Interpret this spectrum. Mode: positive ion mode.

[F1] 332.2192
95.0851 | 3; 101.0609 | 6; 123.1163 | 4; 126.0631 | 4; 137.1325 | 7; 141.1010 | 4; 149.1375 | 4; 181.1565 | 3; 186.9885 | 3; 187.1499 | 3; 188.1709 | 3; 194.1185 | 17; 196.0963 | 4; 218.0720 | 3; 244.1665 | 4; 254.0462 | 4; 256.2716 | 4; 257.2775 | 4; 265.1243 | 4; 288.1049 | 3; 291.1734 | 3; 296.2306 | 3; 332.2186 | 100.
Low-mass fragments fit 101.0609 C5H9O2+. Tentative formulas, best first: C20H30NO3+ (36% of fragment height). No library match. tR 5.4 min.

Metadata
Organism or sample type: Bacillus subtilis
MS platform: maXis
Strain: EA-CB0015
Run type: standard
Project: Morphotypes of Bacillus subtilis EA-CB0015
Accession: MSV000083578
